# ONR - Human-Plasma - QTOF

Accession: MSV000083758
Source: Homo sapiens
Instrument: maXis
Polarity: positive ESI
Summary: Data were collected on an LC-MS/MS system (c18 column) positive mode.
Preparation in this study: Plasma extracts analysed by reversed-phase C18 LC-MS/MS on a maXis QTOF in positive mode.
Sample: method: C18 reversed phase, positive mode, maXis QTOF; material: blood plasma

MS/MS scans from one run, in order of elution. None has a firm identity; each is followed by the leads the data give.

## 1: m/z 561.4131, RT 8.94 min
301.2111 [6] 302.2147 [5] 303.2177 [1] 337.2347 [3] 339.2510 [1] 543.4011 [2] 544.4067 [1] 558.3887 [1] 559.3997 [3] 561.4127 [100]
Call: Best ion formula, uncertain: C34H57O6+. A better scan would help confirm this.

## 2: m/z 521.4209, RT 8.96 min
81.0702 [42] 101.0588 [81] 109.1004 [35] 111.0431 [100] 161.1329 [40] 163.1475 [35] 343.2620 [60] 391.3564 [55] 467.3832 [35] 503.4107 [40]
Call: Best ion formula, uncertain: C32H57O5+. A better scan would help confirm this.
Fragment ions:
m/z 503.4107 C32H55O4+
m/z 467.3832 C32H51O2+
m/z 391.3564 C26H47O2+
m/z 163.1475 C12H19+
m/z 161.1329 C12H17+
m/z 111.0431 C6H7O2+
m/z 109.1004 C8H13+
m/z 101.0588 C5H9O2+
m/z 81.0702 C6H9+

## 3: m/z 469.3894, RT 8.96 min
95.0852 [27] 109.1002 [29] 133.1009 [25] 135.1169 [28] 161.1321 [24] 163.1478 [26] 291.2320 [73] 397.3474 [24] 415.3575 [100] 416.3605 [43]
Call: Best ion formula, uncertain: C28H53O5+. A better scan would help confirm this.
Fragment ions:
m/z 415.3575 C28H47O2+
m/z 397.3474 C28H45O+
m/z 163.1478 C12H19+
m/z 161.1321 C12H17+
m/z 135.1169 C10H15+
m/z 133.1009 C10H13+
m/z 109.1002 C8H13+
m/z 95.0852 C7H11+
Chance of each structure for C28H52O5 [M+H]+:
CC(CCCC(C)(O)CCCC(C)C(=O)O)CCCC1(C)CCC2CC(O)C(C)C(C)C2O1: 0.10
none of these: 0.90

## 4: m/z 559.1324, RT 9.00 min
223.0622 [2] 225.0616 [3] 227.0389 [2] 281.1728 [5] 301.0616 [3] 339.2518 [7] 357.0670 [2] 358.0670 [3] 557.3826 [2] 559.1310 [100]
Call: Reads as siloxane background ion. A better scan would help confirm this.

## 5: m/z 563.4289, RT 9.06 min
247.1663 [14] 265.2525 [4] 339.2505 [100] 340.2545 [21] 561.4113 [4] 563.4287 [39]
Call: Best ion formula, uncertain: C32H60NaO6+.
Fragment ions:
m/z 563.4287 precursor
m/z 265.2525 C18H33O+

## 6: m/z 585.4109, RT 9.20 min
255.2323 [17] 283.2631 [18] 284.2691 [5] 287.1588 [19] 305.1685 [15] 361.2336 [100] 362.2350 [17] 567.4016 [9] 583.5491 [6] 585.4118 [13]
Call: Ranked ion formulas (unconfirmed): C31H57N2O8+ (79% of fragment height). If right, neutral C31H56N2O8, [M+H]+. Assuming C31H57N2O8+: peaks explained: 567.4016 C31H55N2O7+, 361.2336 C17H33N2O6+, 305.1685 C13H25N2O6+, 287.1588 C13H23N2O5+, 283.2631 C18H35O2+, 255.2323 C16H31O2+.

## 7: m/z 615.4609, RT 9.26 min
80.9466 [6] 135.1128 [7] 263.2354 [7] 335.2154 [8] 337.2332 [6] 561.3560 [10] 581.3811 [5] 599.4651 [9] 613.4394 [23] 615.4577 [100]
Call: Best ion formula, uncertain: C36H64NaO6+. A better scan would help confirm this.

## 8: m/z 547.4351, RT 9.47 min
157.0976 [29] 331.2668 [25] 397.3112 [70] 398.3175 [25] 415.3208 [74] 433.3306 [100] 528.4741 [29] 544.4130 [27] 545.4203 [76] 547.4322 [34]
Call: Best ion formula, uncertain: C34H59O5+.
